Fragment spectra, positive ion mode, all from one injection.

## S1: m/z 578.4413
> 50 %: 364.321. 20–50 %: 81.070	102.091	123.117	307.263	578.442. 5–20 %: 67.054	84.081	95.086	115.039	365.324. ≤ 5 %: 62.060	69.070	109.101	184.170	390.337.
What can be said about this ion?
Ion formula probably C34H60NO6+. RT = 7.6 min.
Assigned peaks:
62.060 = C2H8NO+
67.054 = C5H7+
81.070 = C6H9+
84.081 = C5H10N+
95.086 = C7H11+
102.091 = C5H12NO+
115.039 = C5H7O3+
123.117 = C9H15+
184.170 = C11H22NO+
307.263 = C20H35O2+
364.321 = C23H42NO2+
390.337 = C25H44NO2+
578.442 = precursor

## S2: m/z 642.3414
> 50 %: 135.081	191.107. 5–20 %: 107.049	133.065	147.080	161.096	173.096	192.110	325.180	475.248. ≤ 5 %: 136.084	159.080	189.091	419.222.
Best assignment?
[M+NH4]+ of C39H44O7, probably CC(C)(c1ccc(OCC(O)COc2ccc(C(C)(C)c3ccc(OCC4CO4)cc3)cc2)cc1)c1ccc(OCC2CO2)cc1. Likely class: Benzene and substituted derivatives. RT = 7.6 min.
Assigned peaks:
107.049 = C7H7O+
133.065 = C9H9O+
135.081 = C9H11O+
147.080 = C10H11O+
161.096 = C11H13O+
173.096 = C12H13O+
191.107 = C12H15O2+ (*C(C)(C)c1ccc(OCC2CO2)cc1)
325.180 = C21H25O3+
475.248 = C30H35O5+
Candidates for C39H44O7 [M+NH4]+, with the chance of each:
70% CC(C)(c1ccc(OCC(O)COc2ccc(C(C)(C)c3ccc(OCC4CO4)cc3)cc2)cc1)c1ccc(OCC2CO2)cc1
30% not listed

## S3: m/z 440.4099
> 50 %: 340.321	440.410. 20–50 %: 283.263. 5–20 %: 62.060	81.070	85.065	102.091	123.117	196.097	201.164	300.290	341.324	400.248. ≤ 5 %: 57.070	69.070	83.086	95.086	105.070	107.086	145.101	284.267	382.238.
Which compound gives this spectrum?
Ion formula probably C27H54NO3+. RT = 7.5 min.
Assigned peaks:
57.070 = C4H9+
62.060 = C2H8NO+
69.070 = C5H9+
81.070 = C6H9+
83.086 = C6H11+
85.065 = C5H9O+
95.086 = C7H11+
102.091 = C5H12NO+
105.070 = C8H9+
107.086 = C8H11+
123.117 = C9H15+
145.101 = C11H13+
201.164 = C15H21+
283.263 = C18H35O2+
300.290 = C18H38NO2+
340.321 = C21H42NO2+
440.410 = precursor
Candidates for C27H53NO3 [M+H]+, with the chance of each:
14% CCCCCCCCCCCCCCCC(=O)OCCN1C(C)(C)CC(O)CC1(C)C (in silico)
86% not listed

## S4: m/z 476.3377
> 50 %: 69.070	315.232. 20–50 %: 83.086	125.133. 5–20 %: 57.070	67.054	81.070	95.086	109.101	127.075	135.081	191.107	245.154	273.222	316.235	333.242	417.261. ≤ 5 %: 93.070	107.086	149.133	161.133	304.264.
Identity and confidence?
Ion formula probably C28H46NO5+. RT = 7.6 min.
Assigned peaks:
57.070 = C4H9+
67.054 = C5H7+
69.070 = C5H9+
81.070 = C6H9+
83.086 = C6H11+
93.070 = C7H9+
95.086 = C7H11+
107.086 = C8H11+
109.101 = C8H13+
125.133 = C9H17+
127.075 = C7H11O2+
135.081 = C9H11O+
149.133 = C11H17+
161.133 = C12H17+
191.107 = C12H15O2+
245.154 = C16H21O2+
273.222 = C19H29O+
304.264 = C20H34NO+
315.232 = C21H31O2+
333.242 = C21H33O3+

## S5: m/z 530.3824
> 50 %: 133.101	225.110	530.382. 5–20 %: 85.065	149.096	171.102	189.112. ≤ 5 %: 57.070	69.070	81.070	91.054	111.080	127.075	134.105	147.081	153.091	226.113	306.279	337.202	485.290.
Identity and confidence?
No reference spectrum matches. No formula scored well. By mass alone: 171.102 C9H15O3+, 153.091 C9H13O2+, 149.096 C10H13O+, 133.101 C10H13+, 127.075 C7H11O2+, 111.080 C7H11O+, 91.054 C7H7+, 85.065 C5H9O+. RT = 7.6 min

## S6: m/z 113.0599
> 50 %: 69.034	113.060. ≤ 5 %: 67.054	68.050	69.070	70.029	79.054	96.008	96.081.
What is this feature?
[M+H-H2O]+ of C6H10O3; best candidate, uncertain: (Hydroxyethyl)methacrylate, C=C(C)C(=O)OCCO. RT = 7.5 min.
Assigned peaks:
69.034 = C4H5O+
69.070 = C5H9+
113.060 = precursor
Candidates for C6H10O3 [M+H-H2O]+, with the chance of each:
67% (Hydroxyethyl)methacrylate, C=C(C)C(=O)OCCO
33% not listed

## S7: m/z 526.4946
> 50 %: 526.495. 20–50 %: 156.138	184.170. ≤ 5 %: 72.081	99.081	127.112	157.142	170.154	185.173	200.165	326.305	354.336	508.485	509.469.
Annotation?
Ion formula probably C31H64N3O3+. This scan alone may not settle the call. RT = 7.5 min.
Assigned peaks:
72.081 = C4H10N+
127.112 = C8H15O+
156.138 = C9H18NO+
170.154 = C10H20NO+
184.170 = C11H22NO+
200.165 = C11H22NO2+
326.305 = C20H40NO2+
354.336 = C22H44NO2+
508.485 = C31H62N3O2+
509.469 = C31H61N2O3+
526.495 = precursor

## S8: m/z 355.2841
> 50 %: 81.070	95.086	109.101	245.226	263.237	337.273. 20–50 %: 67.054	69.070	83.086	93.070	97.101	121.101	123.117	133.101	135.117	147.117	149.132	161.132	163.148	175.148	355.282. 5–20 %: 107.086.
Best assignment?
Likely formula C21H38O4 ([M+H]+, ion C21H39O4+). RT = 7.7 min.
Assigned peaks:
67.054 = C5H7+
69.070 = C5H9+
81.070 = C6H9+
83.086 = C6H11+
93.070 = C7H9+
95.086 = C7H11+
97.101 = C7H13+
107.086 = C8H11+
109.101 = C8H13+
123.117 = C9H15+
133.101 = C10H13+
135.117 = C10H15+
147.117 = C11H15+
149.132 = C11H17+
161.132 = C12H17+
163.148 = C12H19+
175.148 = C13H19+
245.226 = C18H29+
263.237 = C18H31O+
337.273 = C21H37O3+
355.282 = precursor

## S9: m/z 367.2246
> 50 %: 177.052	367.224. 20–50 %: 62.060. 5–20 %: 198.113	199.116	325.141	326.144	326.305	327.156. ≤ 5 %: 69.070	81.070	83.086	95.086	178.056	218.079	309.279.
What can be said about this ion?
Likely formula C22H32O3 ([M+Na]+, ion C22H32NaO3+). This scan alone may not settle the call. RT = 7.7 min.
Assigned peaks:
95.086 = C7H11+
177.052 = C8H10NaO3+
367.224 = precursor

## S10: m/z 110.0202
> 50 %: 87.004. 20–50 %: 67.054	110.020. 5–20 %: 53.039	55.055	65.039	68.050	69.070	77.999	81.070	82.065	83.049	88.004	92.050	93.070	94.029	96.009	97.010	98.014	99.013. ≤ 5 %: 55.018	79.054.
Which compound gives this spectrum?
Likely magnesium adduct ion: MgC2H4N3O+. This scan alone may not settle the call. RT = 7.5 min

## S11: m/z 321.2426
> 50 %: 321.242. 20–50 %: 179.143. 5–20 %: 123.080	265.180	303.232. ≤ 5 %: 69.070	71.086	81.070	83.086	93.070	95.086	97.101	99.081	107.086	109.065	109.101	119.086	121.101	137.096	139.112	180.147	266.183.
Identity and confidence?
A weak lead: FA 20:4;O, C20H32O3, [M+H]+. RT = 7.5 min.
Assigned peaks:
69.070 = C5H9+
71.086 = C5H11+
81.070 = C6H9+
93.070 = C7H9+
95.086 = C7H11+
107.086 = C8H11+
109.065 = C7H9O+
109.101 = C8H13+
119.086 = C9H11+
123.080 = C8H11O+
137.096 = C9H13O+
179.143 = C12H19O+
265.180 = C16H25O3+
303.232 = C20H31O2+
321.242 = precursor

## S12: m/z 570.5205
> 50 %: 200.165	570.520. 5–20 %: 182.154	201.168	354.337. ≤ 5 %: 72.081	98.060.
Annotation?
Ion formula probably C33H68N3O4+. Another ion of the same compound would help confirm this. RT = 7.6 min.
Assigned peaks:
182.154 = C11H20NO+
200.165 = C11H22NO2+
354.337 = C22H44NO2+
570.520 = precursor

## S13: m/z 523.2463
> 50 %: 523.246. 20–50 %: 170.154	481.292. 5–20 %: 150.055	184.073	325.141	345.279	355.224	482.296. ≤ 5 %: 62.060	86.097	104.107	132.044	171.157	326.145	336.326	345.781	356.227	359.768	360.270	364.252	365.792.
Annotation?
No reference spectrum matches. No formula scored well. By mass alone: 170.154 C10H20NO+, 104.107 C5H14NO+, 62.060 C2H8NO+. RT = 7.6 min

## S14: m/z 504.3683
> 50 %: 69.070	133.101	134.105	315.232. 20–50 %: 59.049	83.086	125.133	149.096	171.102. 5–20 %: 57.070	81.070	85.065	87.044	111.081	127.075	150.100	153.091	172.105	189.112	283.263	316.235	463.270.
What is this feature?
Ion formula probably C30H50NO5+. RT = 7.6 min.
Assigned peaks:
57.070 = C4H9+
59.049 = C3H7O+
69.070 = C5H9+
81.070 = C6H9+
83.086 = C6H11+
85.065 = C5H9O+
87.044 = C4H7O2+
111.081 = C7H11O+
125.133 = C9H17+
127.075 = C7H11O2+
133.101 = C10H13+
149.096 = C10H13O+
153.091 = C9H13O2+
171.102 = C9H15O3+
189.112 = C9H17O4+
283.263 = C18H35O2+
315.232 = C21H31O2+

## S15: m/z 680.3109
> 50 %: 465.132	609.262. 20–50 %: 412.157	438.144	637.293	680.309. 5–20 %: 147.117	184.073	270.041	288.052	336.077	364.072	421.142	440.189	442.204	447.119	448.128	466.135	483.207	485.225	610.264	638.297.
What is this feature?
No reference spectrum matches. No formula scored well. By mass alone: 147.117 C11H15+. RT = 7.7 min

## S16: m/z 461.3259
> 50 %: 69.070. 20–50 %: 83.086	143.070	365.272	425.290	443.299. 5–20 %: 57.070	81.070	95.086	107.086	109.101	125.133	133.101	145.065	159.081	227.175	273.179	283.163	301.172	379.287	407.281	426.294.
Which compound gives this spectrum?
Ion formula probably C28H45O5+. RT = 7.5 min.
Assigned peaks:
57.070 = C4H9+
69.070 = C5H9+
81.070 = C6H9+
83.086 = C6H11+
95.086 = C7H11+
107.086 = C8H11+
109.101 = C8H13+
125.133 = C9H17+
133.101 = C10H13+
143.070 = C7H11O3+
145.065 = C10H9O+
159.081 = C11H11O+
407.281 = C24H39O5+

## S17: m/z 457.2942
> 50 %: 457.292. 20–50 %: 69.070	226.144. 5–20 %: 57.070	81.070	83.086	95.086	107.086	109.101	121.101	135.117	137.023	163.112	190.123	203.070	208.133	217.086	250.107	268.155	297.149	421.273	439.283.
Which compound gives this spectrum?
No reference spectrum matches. Ranked ion formulas (unconfirmed): C23H42ClN4O3+, score 0.15. Mass differences fit H2O to 439.283, 2 H2O to 421.273. By mass alone: 163.112 C11H15O+, 135.117 C10H15+, 109.101 C8H13+, 107.086 C8H11+, 95.086 C7H11+, 83.086 C6H11+, 81.070 C6H9+, 69.070 C5H9+, 57.070 C4H9+. RT = 7.5 min

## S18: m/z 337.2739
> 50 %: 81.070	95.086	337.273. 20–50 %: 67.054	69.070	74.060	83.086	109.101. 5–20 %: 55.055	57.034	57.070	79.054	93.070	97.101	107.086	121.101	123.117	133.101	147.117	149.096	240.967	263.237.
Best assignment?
A weak lead: MG 18:2, C21H38O4, [M+H-H2O]+. RT = 7.7 min.
Assigned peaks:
55.055 = C4H7+
57.034 = C3H5O+
57.070 = C4H9+
67.054 = C5H7+
69.070 = C5H9+
79.054 = C6H7+
81.070 = C6H9+
83.086 = C6H11+
93.070 = C7H9+
95.086 = C7H11+
97.101 = C7H13+
107.086 = C8H11+
109.101 = C8H13+
123.117 = C9H15+
133.101 = C10H13+
147.117 = C11H15+
149.096 = C10H13O+
263.237 = C18H31O+
337.273 = precursor

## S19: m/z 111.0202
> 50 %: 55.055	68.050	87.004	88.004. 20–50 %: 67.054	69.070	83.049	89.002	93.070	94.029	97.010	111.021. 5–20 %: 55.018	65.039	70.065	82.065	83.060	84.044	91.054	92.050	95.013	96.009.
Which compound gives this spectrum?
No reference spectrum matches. No formula scored well. By mass alone: 55.018 C3H3O+. RT = 7.7 min

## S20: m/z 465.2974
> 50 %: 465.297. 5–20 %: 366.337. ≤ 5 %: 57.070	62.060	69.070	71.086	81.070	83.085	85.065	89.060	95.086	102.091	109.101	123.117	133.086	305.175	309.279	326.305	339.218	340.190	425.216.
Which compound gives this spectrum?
The ion is C23H46O7P+. This scan alone may not settle the call. RT = 7.6 min

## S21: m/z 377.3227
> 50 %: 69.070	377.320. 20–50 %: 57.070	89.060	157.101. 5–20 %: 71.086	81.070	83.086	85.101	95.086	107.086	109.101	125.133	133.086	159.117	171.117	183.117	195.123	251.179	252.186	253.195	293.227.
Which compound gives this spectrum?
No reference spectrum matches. No formula scored well. By mass alone: 171.117 C13H15+, 159.117 C12H15+, 157.101 C12H13+, 133.086 C6H13O3+, 125.133 C9H17+, 109.101 C8H13+, 107.086 C8H11+, 95.086 C7H11+, 89.060 C4H9O2+, 85.101 C6H13+, 83.086 C6H11+, 81.070 C6H9+, 71.086 C5H11+, 69.070 C5H9+, 57.070 C4H9+. Commonly read as 133.086 (polyethylene glycol unit), 89.060 (polyethylene glycol unit), though other structures fit. RT = 7.5 min

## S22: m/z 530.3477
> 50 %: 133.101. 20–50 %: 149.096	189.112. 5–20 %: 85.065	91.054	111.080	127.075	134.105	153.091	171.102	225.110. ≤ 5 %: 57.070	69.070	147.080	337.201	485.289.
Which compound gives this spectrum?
Likely formula C31H44O6 ([M+NH4]+, ion C31H48NO6+). RT = 7.6 min.
Assigned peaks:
57.070 = C4H9+
85.065 = C5H9O+
91.054 = C7H7+
111.080 = C7H11O+
127.075 = C7H11O2+
133.101 = C10H13+
149.096 = C10H13O+
153.091 = C9H13O2+
171.102 = C9H15O3+
189.112 = C9H17O4+
485.289 = C29H41O6+

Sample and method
Species: Alternaria
Instrument: Q Exactive
Sample: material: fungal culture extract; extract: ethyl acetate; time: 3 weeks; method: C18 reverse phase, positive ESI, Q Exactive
Dataset: Chemical and Genetic Fungal Diversity
